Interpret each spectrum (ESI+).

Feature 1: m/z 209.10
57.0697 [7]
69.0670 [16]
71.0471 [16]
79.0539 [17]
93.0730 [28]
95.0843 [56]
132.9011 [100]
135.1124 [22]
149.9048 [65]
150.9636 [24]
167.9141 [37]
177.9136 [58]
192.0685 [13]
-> Reads as inorganic or metal-containing ion. This scan alone may not settle the call. tR 18.3 min.

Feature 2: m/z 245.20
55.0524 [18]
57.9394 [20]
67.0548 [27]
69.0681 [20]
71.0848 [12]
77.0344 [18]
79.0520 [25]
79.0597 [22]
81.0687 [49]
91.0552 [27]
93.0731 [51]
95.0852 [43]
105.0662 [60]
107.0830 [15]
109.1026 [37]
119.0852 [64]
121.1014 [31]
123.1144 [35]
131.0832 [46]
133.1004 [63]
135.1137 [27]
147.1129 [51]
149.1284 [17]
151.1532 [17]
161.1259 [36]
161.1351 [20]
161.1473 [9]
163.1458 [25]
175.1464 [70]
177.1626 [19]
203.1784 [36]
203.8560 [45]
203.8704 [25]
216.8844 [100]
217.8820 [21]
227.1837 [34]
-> Reads as inorganic or metal-containing ion. This scan alone may not settle the call. tR 18.3 min.

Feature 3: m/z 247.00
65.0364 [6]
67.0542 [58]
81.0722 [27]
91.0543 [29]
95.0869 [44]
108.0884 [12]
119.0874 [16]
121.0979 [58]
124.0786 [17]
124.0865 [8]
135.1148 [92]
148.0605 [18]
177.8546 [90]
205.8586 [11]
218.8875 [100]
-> Reads as inorganic or metal-containing ion. This scan alone may not settle the call. tR 18.3 min.

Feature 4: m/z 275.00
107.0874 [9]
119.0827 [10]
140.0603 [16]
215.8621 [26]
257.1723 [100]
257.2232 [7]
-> Reads as inorganic or metal-containing ion. This scan alone may not settle the call. tR 18.3 min.

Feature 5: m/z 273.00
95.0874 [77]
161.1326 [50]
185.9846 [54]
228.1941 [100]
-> Reads as inorganic or metal-containing ion. This scan alone may not settle the call. tR 18.3 min.

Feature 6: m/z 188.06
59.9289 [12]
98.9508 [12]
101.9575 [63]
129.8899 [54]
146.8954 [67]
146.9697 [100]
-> Reads as inorganic or metal-containing ion. tR 18.4 min.

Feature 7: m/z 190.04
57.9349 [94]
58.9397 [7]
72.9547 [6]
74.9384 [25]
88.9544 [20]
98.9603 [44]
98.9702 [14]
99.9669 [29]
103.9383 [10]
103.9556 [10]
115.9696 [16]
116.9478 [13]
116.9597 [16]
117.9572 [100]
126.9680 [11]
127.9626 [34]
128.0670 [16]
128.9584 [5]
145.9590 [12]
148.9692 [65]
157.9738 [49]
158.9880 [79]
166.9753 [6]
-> Reads as inorganic or metal-containing ion. This scan alone may not settle the call. tR 18.4 min.

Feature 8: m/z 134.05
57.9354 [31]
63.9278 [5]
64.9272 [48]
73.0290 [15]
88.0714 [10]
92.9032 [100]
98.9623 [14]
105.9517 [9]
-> Reads as inorganic or metal-containing ion. tR 18.4 min.

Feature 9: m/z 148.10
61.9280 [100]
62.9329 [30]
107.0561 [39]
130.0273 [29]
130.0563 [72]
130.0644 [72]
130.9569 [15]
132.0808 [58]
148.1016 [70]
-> Reads as inorganic or metal-containing ion. This scan alone may not settle the call. tR 18.4 min.

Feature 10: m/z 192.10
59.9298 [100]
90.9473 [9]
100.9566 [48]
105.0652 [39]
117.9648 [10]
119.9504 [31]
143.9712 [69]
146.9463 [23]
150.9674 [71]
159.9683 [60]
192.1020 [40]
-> Reads as inorganic or metal-containing ion. This scan alone may not settle the call. tR 18.4 min.

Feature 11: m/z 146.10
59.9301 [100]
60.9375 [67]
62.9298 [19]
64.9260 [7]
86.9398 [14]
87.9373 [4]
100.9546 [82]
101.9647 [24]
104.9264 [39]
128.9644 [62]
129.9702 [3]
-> Reads as inorganic or metal-containing ion. tR 18.4 min.

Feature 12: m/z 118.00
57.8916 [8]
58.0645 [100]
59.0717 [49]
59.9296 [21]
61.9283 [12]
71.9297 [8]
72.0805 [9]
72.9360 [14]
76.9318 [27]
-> Reads as inorganic or metal-containing ion. This scan alone may not settle the call. tR 18.4 min.

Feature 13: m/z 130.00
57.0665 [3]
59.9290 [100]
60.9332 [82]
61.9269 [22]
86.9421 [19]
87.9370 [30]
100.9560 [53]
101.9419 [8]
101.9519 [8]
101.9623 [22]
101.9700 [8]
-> Reads as inorganic or metal-containing ion. tR 18.4 min.

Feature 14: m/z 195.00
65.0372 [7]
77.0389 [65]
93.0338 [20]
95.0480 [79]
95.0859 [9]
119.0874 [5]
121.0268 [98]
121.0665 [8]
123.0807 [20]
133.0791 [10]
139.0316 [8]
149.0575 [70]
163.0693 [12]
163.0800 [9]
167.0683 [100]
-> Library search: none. No formula scored well. tR 18.4 min.

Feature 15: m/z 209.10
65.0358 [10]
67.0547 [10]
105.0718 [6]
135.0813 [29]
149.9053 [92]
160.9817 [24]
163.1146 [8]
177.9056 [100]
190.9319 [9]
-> Reads as inorganic or metal-containing ion. This scan alone may not settle the call. tR 18.4 min.

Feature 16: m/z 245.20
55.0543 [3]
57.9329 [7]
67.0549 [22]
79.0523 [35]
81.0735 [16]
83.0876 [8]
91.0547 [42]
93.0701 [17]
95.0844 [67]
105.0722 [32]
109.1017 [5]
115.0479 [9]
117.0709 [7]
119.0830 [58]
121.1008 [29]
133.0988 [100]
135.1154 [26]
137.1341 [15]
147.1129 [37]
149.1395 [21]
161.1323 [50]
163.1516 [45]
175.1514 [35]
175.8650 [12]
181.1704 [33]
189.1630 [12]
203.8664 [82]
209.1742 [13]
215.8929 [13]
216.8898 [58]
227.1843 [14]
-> Reads as inorganic or metal-containing ion. This scan alone may not settle the call. tR 18.4 min.

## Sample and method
Species: Mus musculus
Instrument: ABI Sciex 5600 TripleTOF
Run details: material: serum; treatment: none (chow diet); genotype: Ahr heterozygous (Ahr+/-); chromatography: Reversed phase; ACQUITY UPLC BEH C18 (100 x 2.1mm,1.7um)
Project: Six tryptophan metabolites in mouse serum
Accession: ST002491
